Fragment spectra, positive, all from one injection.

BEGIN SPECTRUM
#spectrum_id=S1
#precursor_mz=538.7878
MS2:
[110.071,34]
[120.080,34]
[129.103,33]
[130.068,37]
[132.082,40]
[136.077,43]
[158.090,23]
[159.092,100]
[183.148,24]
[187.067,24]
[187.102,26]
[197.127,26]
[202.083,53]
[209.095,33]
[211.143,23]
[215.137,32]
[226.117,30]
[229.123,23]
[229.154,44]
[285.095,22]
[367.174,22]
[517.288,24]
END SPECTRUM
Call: Low-mass fragments fit 132.082 C9H10N+, 129.103 C6H13N2O+. No formula scored well. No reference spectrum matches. RT = 217 s

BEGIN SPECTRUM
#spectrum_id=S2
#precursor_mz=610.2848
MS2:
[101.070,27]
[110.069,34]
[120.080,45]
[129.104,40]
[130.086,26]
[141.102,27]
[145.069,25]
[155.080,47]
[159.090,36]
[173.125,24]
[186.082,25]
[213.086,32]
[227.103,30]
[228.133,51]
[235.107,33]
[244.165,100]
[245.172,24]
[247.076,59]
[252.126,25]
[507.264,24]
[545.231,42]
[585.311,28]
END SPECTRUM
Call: Low-mass fragments fit 129.104 C6H13N2O+, 101.070 C4H9N2O+. No formula scored well. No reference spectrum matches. RT = 277 s

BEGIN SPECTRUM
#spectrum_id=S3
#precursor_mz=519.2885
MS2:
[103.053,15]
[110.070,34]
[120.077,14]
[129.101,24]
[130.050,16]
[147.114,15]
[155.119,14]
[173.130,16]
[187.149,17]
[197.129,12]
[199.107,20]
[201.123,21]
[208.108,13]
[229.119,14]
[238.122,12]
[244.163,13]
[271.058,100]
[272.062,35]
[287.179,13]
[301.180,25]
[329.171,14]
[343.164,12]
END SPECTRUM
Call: No formula scored well. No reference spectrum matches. RT = 278 s

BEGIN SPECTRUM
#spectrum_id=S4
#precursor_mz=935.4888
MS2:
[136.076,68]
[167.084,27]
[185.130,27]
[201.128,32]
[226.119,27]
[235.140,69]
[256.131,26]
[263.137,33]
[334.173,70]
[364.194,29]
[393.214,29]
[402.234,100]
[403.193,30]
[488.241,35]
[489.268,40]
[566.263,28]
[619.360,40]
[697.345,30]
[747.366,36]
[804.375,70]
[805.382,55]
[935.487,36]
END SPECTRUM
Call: No formula scored well. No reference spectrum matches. RT = 316 s

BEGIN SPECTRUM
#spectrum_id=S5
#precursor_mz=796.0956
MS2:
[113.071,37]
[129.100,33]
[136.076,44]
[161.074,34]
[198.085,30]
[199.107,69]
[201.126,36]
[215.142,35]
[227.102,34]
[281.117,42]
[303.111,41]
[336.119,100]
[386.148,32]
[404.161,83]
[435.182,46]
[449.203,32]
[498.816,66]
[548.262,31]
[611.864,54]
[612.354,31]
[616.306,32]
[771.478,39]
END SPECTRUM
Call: No formula scored well. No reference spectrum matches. RT = 324 s

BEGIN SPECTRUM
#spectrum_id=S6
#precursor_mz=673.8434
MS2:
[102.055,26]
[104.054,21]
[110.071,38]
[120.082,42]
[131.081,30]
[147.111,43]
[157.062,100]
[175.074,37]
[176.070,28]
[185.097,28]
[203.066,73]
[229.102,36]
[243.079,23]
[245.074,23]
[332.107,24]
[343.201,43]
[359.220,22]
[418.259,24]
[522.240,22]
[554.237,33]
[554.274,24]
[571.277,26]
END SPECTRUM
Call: Low-mass fragments fit 131.081 C5H11N2O2+, 102.055 C4H8NO2+. No formula scored well. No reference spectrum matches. RT = 347 s

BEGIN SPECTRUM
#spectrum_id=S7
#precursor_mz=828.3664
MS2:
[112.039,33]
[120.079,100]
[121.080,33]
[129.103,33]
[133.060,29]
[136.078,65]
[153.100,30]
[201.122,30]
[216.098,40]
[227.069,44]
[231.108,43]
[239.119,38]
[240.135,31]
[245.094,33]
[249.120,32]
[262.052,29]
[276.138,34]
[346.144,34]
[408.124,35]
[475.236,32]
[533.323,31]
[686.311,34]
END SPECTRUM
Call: Low-mass fragments fit 129.103 C6H13N2O+, 112.039 C5H6NO2+. No formula scored well. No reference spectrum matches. RT = 359 s

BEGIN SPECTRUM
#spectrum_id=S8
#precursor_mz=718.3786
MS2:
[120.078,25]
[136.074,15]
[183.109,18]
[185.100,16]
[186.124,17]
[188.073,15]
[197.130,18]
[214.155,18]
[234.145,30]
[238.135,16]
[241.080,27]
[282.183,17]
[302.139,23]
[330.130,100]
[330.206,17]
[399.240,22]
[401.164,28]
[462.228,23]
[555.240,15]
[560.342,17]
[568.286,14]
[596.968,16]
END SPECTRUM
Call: Candidate ion formulas, none certain: C33H61NNaO12S+ (96% of fragment height). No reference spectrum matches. RT = 380 s

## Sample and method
Sample origin: Mus musculus
Instrument: maXis
Preparation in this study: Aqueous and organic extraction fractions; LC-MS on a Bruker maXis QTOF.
Extract: aqueous
Study: Mouse dataset
Accession: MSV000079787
